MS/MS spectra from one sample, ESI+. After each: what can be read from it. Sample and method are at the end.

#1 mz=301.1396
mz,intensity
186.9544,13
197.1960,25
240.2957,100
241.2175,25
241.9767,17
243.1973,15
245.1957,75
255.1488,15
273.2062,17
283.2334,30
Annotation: The ion is C16H22NaO4+. Another ion of the same compound would help confirm this. Retention time: 1413 s.

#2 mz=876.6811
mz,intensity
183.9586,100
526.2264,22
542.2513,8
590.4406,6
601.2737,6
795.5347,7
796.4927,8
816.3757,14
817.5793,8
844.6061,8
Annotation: Ion formula probably C52H95NO7P+. This scan alone may not settle the call. Much of the strong signal is not assigned to this ion. Retention time: 1424 s.

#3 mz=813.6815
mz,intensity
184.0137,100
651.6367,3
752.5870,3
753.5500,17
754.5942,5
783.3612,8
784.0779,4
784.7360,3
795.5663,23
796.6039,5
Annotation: Probably SM 42:2;O2, C47H93N2O6P, as [M+H]+. Estimated probability 0.70. Retention time: 1424 s.

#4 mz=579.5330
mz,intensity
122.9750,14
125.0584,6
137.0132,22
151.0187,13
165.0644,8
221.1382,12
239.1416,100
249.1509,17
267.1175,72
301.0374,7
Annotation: The ion is C37H71O4+. This scan alone may not settle the call. Retention time: 1445 s.

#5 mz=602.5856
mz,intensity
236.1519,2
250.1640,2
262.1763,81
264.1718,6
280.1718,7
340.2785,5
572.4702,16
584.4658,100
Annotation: The ion is C40H76NO2+. This scan alone may not settle the call. Much of the strong signal is not assigned to this ion. Retention time: 1421 s.

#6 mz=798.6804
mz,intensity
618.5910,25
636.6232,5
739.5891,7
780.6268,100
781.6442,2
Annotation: The ion is C47H92NO8+. This scan alone may not settle the call. Retention time: 1439 s.

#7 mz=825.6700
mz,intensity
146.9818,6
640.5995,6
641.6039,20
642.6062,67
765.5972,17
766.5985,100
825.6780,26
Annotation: Tentatively the lipid SM 41:1;O2 (C46H93N2O6P, [M+Na]+). What was isolated is the M+2 isotope of that ion. Estimated probability 0.61. Retention time: 1426 s.

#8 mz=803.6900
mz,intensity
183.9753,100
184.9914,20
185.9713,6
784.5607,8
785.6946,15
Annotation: Ion formula probably C46H94N2O6P+. What was isolated is the M+2 isotope of that ion. Retention time: 1433 s.

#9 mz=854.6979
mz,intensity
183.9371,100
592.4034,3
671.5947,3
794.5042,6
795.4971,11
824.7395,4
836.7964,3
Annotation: Ion formula probably C50H97NO7P+. This scan alone may not settle the call. Much of the strong signal is not assigned to this ion. Retention time: 1443 s.

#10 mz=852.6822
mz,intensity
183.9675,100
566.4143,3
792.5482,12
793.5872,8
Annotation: The ion is C50H95NO7P+. This scan alone may not settle the call. Much of the strong signal is not assigned to this ion. Retention time: 1435 s.

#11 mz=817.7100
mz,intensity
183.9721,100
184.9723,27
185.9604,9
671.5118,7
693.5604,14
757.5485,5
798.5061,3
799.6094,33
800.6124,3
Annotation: Ion formula probably C47H98N2O6P+. This scan alone may not settle the call. Much of the strong signal is not assigned to this ion. Retention time: 1444 s.

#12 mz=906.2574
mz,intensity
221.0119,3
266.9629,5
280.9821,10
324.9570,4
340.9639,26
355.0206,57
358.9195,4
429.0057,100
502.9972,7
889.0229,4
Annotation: Reads as siloxane background ion. This scan alone may not settle the call. Estimated probability 0.93. Retention time: 1441 s.

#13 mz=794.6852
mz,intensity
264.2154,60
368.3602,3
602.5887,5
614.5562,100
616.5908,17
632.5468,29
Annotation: The ion is C48H92NO7+. This scan alone may not settle the call. Retention time: 1464 s.

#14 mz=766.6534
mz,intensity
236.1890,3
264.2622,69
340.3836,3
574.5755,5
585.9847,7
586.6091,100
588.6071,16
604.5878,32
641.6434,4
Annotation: Ion formula probably C46H88NO7+. Retention time: 1410 s.

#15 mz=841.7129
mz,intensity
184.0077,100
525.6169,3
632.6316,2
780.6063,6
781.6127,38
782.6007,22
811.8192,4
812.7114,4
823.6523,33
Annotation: Probably SM 44:2;O2, C49H97N2O6P, as [M+H]+. This scan alone may not settle the call. Estimated probability 0.70. Retention time: 1449 s.

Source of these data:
Species: Homo sapiens
Mass spectrometer: LTQ Velos ETD
Clinical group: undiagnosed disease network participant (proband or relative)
Method: LC-MS/MS lipidomics, positive mode
Material: blood plasma
Dataset: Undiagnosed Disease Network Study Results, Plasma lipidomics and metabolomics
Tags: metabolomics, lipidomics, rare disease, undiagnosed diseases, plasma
